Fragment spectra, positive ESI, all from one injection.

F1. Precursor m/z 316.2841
TALL, > 50 %	106.0864 [C4H12NO2+] 88.0758 [C4H10NO+]
MEDIUM, 15–50 %	255.2332 [C16H31O2+ (loss of C2H7NO)] 155.0707
SHORT, ≤ 15 %	316.2862 [C18H38NO3+ precursor] 256.2344 113.0595 83.0500 70.0655 [C4H8N+]
Interpretation: Likely N,N-bis(2-hydroxyethyl)tetradecanamide, CCCCCCCCCCCCCC(=O)N(CCO)CCO or a close isomer (C18H37NO3, [M+H]+). Class: Fatty Acyls. Retention 11.3 min.
Structure candidates for C18H37NO3 [M+H]+, most likely first: N,N-bis(2-hydroxyethyl)tetradecanamide, CCCCCCCCCCCCCC(=O)N(CCO)CCO 0.71; something else 0.29

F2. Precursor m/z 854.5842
TALL, > 50 %	854.5846 [C43H84NO15+ precursor]
MEDIUM, 15–50 %	133.0861 [C6H13O3+] 89.0598 [C4H9O2+]
SHORT, ≤ 15 %	838.5623 837.5584 [C43H81O15+ (loss of NH3)] 177.1125 [C8H17O4+] 175.0967 [C8H15O4+] 134.0896 131.0704 [C6H11O3+] 90.0630 87.0442 [C4H7O2+]
Interpretation: [M+NH4]+ of C43H80O15; a weak lead is CCCCCCCCCc1ccc(OCCOCCOCCOCCOCCOCCOCCOCCOCCOCCOCCOCCOCCOCCO)cc1 or something close to it. Retention 11.2 min.
Structure candidates for C43H80O15 [M+NH4]+, most likely first: CCCCCCCCCc1ccc(OCCOCCOCCOCCOCCOCCOCCOCCOCCOCCOCCOCCOCCOCCO)cc1 0.33; CCC(C)CCC(CC)c1ccc(OCCOCCOCCOCCOCCOCCOCCOCCOCCOCCOCCOCCOCCOCCO)cc1 0.06; CCCCCCC(C)(C)c1ccc(OCCOCCOCCOCCOCCOCCOCCOCCOCCOCCOCCOCCOCCOCCO)cc1 0.04; something else 0.57

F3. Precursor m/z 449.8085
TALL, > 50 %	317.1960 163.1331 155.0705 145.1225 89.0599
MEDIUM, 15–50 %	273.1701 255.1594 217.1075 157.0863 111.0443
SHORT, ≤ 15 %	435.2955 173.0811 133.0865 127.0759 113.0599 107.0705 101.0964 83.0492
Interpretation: Low-mass fragments fit 163.1331 C8H19O3+, 157.0863 C8H13O3+, 133.0865 C6H13O3+, 127.0759 C7H11O2+, 111.0443 C6H7O2+, 107.0705 C4H11O3+, 101.0964 C6H13O+, 89.0599 C4H9O2+. Retention 11.2 min.

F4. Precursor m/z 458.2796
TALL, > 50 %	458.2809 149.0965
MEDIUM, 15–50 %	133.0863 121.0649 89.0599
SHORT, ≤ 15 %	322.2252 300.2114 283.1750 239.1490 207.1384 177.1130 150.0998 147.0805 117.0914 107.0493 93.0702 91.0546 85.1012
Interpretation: Low-mass fragments fit 149.0965 C10H13O+, 133.0863 C6H13O3+, 117.0914 C6H13O2+, 93.0702 C7H9+, 91.0546 C7H7+, 89.0599 C4H9O2+, 85.1012 C6H13+. Retention 11.2 min.

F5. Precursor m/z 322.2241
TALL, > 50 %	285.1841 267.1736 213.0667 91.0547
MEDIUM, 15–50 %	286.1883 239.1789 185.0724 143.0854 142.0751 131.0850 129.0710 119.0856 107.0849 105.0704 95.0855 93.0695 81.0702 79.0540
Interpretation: Low-mass fragments fit 143.0854 C11H11+, 131.0850 C10H11+, 119.0856 C9H11+, 107.0849 C8H11+, 105.0704 C8H9+, 95.0855 C7H11+, 93.0695 C7H9+, 91.0547 C7H7+, 81.0702 C6H9+, 79.0540 C6H7+. Retention 11.2 min.

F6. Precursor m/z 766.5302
TALL, > 50 %	766.5311 [C39H76NO13+ precursor]
MEDIUM, 15–50 %	133.0861 [C6H13O3+] 89.0598 [C4H9O2+]
SHORT, ≤ 15 %	750.5088 749.5050 [C39H73O13+ (loss of NH3)] 177.1125 [C8H17O4+] 175.0969 147.0813 134.0900 131.0704 [C6H11O3+] 90.0632 87.0441 [C4H7O2+] 85.1017
Interpretation: [M+NH4]+ of C39H72O13; best candidate, uncertain: CCCCCCCCCc1ccc(OCCOCCOCCOCCOCCOCCOCCOCCOCCOCCOCCOCCO)cc1. Retention 11.2 min.
Structure candidates for C39H72O13 [M+NH4]+, most likely first: CCCCCCCCCc1ccc(OCCOCCOCCOCCOCCOCCOCCOCCOCCOCCOCCOCCO)cc1 0.53; something else 0.47

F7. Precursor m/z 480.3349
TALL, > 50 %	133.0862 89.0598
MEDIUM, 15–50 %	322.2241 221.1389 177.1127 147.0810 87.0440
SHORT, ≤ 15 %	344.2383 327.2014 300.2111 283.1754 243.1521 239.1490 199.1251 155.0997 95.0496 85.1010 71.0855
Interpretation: Low-mass fragments fit 133.0862 C6H13O3+, 95.0496 C6H7O+, 89.0598 C4H9O2+, 87.0440 C4H7O2+, 85.1010 C6H13+, 71.0855 C5H11+. Retention 11.2 min.

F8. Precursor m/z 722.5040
TALL, > 50 %	722.5050 [C37H72NO12+ precursor]
MEDIUM, 15–50 %	705.4785 [C37H69O12+ (loss of NH3)] 133.0861 [C6H13O3+] 89.0597 [C4H9O2+]
SHORT, ≤ 15 %	706.4819 555.3889 511.3638 467.3375 265.1651 221.1385 [C10H21O5+] 177.1122 [C8H17O4+] 175.0972 [C8H15O4+] 131.0703 [C6H11O3+] 90.0633 87.0441 [C4H7O2+] 85.1012 71.0855
Interpretation: C37H72NO12+; most likely C37H68O12 as [M+NH4]+. No structure assigned. Retention 11.2 min.
Structure candidates for C37H68O12 [M+NH4]+, most likely first: CCCCCCCCCc1ccc(OCCOCCOCCOCCOCCOCCOCCOCCOCCOCCOCCO)cc1 0.50; something else 0.50

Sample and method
Organism: Penicillium chrysogenum
Instrument: impact II
Study design: A set of extracts from Amazonian fungal strains (endophytes, soil and sediment fungi) analyzed by LC-MS on an Impact II instrument. Runs are different species, with no treatment groups.
Preparation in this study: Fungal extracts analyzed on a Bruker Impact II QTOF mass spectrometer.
Material: fungal extract
Title: Set of Amazonian fungal strains part 3
